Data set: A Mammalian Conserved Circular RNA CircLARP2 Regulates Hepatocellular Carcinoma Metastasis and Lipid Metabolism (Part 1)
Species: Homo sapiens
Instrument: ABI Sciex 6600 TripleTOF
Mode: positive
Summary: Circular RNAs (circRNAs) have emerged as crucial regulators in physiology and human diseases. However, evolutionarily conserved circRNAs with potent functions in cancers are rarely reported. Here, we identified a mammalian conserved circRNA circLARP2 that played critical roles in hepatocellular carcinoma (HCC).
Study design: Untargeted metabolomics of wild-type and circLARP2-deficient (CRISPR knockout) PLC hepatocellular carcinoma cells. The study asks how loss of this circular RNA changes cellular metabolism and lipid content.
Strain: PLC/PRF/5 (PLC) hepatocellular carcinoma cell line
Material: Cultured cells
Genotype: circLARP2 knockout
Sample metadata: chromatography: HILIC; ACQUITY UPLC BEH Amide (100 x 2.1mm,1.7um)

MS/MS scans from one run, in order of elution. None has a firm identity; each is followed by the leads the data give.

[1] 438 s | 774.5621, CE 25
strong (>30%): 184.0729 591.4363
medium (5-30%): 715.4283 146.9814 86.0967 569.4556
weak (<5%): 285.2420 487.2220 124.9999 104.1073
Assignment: C42H81NO9P+; most likely C42H80NO9P as [M+H]+. No structure assigned. The spectrum may be mixed.

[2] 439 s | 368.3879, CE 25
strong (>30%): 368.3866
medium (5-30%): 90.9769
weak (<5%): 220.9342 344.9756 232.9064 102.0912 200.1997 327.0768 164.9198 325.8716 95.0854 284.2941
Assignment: By mass alone: 102.0912 C5H12NO+, 95.0854 C7H11+.

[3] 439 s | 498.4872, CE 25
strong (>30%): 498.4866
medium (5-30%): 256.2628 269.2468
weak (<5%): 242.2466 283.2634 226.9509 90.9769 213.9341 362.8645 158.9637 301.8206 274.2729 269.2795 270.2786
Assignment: Ranked ion formulas (unconfirmed): C31H64NO3+ (score 0.87, explains 47%). Assuming C31H64NO3+: peaks explained: 283.2634 C18H35O2+, 270.2786 C17H36NO+, 269.2468 C17H33O2+, 256.2628 C16H34NO+.
